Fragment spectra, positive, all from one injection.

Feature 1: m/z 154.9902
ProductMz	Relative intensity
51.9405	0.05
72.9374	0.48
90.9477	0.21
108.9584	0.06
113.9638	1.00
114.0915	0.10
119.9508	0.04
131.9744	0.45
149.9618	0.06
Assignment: Likely inorganic or metal-containing ion. It comes off at 53 s.

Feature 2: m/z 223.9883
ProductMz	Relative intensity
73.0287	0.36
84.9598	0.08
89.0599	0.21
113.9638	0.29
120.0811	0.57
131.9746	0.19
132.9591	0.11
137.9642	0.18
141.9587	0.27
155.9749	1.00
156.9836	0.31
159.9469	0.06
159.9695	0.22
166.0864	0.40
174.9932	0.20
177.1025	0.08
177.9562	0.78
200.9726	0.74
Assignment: Likely inorganic or metal-containing ion. It comes off at 53 s.

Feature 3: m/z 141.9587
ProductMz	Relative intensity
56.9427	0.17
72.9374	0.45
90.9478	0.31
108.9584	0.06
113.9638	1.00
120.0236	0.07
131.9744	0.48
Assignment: Likely inorganic or metal-containing ion. It comes off at 58 s.

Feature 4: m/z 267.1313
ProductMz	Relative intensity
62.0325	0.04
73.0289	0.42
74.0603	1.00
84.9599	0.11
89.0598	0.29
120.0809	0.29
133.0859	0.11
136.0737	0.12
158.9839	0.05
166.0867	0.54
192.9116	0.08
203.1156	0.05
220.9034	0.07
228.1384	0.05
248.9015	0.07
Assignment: [M+H]+ of C13H18N2O4; a weak lead is H-Thr-Phe-OH, CC(O)C(N)C(=O)NC(Cc1ccccc1)C(=O)O or something close to it. It comes off at 58 s.
Possible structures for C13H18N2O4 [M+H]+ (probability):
  36% H-Thr-Phe-OH, CC(O)C(N)C(=O)NC(Cc1ccccc1)C(=O)O
  64% other

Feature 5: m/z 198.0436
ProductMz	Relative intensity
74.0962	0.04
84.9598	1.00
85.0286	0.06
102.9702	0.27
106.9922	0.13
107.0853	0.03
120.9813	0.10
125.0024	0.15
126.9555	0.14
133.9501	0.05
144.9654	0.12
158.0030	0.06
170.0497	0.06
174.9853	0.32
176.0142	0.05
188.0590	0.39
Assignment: Probably not a sample metabolite as such: calcium adduct ion, CaC7H12NO3+. It comes off at 59 s.

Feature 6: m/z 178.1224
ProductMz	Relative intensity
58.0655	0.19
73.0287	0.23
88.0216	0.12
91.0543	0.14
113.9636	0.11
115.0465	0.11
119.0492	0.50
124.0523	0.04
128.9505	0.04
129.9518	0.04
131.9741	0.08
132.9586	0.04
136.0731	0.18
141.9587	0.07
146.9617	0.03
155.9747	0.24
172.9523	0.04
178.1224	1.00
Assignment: Mass differences fit C3H9N to 119.0492. Assigned ions: 119.0492 C8H7O+, 58.0655 C3H8N+. Tentatively trimethyl(phenacyl)azanium, C[N+](C)(C)CC(=O)c1ccccc1 (C11H16NO, [M]+). It comes off at 60 s.

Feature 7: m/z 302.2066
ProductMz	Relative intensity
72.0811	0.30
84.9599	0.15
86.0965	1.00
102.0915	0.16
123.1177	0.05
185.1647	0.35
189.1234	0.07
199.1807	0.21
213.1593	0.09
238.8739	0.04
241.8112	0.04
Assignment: [M+H]+ of C14H27N3O4; a weak lead is Ile-Val-Ala, CCC(C)C(N)C(=O)NC(C(=O)NC(C)C(=O)O)C(C)C or something close to it. It comes off at 60 s.
Possible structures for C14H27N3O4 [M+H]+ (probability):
  24% Ile-Val-Ala, CCC(C)C(N)C(=O)NC(C(=O)NC(C)C(=O)O)C(C)C
  4% Val-Ile-Ala, CCC(C)C(NC(=O)C(N)C(C)C)C(=O)NC(C)C(=O)O
  3% Leu-Val-Ala, CC(C)CC(N)C(=O)NC(C(=O)NC(C)C(=O)O)C(C)C
  69% other

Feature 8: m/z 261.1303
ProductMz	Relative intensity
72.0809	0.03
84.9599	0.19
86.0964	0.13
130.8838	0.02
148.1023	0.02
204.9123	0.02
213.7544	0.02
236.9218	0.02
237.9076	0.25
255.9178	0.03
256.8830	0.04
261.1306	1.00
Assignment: Likely inorganic or metal-containing ion. This scan alone may not settle the call. It comes off at 60 s.

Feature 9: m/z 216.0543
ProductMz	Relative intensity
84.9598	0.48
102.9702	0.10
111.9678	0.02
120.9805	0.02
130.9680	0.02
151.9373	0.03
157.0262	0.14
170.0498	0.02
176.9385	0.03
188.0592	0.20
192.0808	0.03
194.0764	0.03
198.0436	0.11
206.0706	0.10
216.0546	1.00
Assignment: Probably not a sample metabolite as such: calcium adduct ion, CaC8H13N2ONa+. It comes off at 62 s.

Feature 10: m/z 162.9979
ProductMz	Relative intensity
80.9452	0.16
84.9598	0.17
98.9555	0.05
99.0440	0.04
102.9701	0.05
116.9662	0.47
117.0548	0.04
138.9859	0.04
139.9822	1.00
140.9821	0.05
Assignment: Likely inorganic or metal-containing ion. It comes off at 65 s.

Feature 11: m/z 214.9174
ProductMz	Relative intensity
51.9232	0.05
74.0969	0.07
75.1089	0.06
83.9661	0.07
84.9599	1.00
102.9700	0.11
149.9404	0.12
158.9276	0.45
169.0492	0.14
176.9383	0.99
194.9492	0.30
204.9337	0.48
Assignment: Likely inorganic or metal-containing ion. It comes off at 66 s.

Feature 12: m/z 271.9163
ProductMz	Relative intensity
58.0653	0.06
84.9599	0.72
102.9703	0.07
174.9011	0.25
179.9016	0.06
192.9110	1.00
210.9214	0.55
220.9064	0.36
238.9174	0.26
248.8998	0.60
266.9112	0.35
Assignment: Likely inorganic or metal-containing ion. It comes off at 67 s.

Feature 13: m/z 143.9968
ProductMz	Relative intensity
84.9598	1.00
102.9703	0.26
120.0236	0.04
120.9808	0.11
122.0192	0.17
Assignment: Likely inorganic or metal-containing ion. It comes off at 67 s.

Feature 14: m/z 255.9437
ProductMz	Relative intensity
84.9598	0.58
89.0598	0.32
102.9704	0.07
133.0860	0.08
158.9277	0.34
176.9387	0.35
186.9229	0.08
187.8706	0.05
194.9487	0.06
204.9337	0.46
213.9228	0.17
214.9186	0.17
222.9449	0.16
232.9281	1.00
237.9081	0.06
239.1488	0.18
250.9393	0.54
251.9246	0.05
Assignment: Likely inorganic or metal-containing ion. It comes off at 68 s.

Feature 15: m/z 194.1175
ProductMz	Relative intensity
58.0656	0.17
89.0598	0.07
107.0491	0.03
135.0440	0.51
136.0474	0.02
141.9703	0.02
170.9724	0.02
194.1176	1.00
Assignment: Mass differences fit C3H9N to 135.0440. Fragment formulas: 135.0440 C8H7O2+, 107.0491 C7H7O+, 58.0656 C3H8N+. Likely formula C11H16NO2 ([M]+, ion C11H16NO2+). It comes off at 69 s.
Possible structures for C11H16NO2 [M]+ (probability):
  57% (4-carboxyphenyl)methyl-trimethylazanium, C[N+](C)(C)Cc1ccc(C(=O)O)cc1
  6% (3-carboxyphenyl)methyl-trimethylazanium, C[N+](C)(C)Cc1cccc(C(=O)O)c1
  37% other

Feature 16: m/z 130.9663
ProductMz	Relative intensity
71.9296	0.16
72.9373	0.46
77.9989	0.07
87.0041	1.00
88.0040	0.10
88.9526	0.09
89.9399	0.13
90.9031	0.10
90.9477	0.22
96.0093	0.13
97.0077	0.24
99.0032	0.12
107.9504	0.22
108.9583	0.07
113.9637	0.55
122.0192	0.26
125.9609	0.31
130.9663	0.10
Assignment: Probably not a sample metabolite as such: iron adduct ion, FeC2H5NO2+. It comes off at 70 s.

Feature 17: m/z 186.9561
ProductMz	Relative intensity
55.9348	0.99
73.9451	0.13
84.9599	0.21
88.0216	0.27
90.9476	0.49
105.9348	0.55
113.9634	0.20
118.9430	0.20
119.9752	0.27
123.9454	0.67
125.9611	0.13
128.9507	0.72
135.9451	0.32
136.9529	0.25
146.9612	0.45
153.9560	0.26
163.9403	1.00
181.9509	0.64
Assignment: Likely inorganic or metal-containing ion. It comes off at 72 s.

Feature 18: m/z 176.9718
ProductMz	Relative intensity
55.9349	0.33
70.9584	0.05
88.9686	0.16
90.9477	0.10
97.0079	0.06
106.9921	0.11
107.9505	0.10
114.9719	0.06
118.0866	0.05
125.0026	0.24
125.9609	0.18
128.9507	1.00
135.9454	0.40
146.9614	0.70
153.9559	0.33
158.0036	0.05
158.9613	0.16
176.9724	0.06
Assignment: Likely inorganic or metal-containing ion. It comes off at 74 s.

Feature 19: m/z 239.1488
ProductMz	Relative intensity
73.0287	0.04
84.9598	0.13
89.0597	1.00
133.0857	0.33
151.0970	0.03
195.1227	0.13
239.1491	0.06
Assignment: Fragments: 195.1227 C8H19O5+, 133.0857 C6H13O3+, 89.0597 C4H9O2+. Likely pentaethylene glycol, OCCOCCOCCOCCOCCO or a close isomer (C10H22O6, [M+H]+). It comes off at 77 s.
Possible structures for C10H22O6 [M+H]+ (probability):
  43% pentaethylene glycol, OCCOCCOCCOCCOCCO
  57% other

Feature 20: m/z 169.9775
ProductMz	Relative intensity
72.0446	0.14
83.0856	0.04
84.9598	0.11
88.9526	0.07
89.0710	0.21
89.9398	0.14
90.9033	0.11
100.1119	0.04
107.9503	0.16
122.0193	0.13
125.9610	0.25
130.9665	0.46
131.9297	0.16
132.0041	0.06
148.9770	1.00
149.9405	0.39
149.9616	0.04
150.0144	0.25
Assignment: Likely inorganic or metal-containing ion. It comes off at 77 s.

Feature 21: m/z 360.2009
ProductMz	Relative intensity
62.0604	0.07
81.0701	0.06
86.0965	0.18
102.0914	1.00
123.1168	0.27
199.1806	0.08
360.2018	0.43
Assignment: Likely formula C17H29NO7 ([M+H]+, ion C17H30NO7+). It comes off at 78 s.
Possible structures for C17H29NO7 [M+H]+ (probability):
  13% CC1(C)CC(OC(=O)CC(CC(=O)O)C(=O)O)CC(C)(C)N1CCO (in silico)
  87% other

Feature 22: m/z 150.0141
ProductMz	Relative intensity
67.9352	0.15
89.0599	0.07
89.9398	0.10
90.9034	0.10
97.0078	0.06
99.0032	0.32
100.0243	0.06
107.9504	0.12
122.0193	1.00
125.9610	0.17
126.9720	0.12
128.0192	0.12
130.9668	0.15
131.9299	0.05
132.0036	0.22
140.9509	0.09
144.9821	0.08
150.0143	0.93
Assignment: Mass differences fit H2O to 132.0036, CO to 122.0193. It comes off at 80 s.

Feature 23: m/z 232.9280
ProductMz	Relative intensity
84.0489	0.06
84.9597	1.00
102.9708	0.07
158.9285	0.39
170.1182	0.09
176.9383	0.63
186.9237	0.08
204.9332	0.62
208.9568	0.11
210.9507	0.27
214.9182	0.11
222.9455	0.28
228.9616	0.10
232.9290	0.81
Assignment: Likely inorganic or metal-containing ion. It comes off at 81 s.

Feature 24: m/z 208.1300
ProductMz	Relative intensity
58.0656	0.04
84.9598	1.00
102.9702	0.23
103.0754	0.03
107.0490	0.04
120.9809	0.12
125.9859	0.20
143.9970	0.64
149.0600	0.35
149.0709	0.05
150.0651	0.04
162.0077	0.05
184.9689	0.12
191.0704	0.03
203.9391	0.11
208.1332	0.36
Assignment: Ion formula probably C10H19NNaO2+. Another ion of the same compound would help confirm this. Much of the strong signal is not assigned to this ion. It comes off at 81 s.

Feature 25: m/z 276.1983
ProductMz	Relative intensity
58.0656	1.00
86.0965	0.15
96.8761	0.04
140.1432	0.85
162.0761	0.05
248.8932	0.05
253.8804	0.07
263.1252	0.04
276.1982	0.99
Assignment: Low-mass fragments fit 140.1432 C9H18N+, 86.0965 C5H12N+, 58.0656 C3H8N+. Ranked ion formulas (unconfirmed): C14H30NO2S+, score 0.41. It comes off at 82 s.

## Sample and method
Source given for the study: environmental samples
Instrument: Q Exactive
Preparation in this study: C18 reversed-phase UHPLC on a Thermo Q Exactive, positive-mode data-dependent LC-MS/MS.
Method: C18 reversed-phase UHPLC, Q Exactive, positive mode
Dataset: EMP 500 Metabolomics
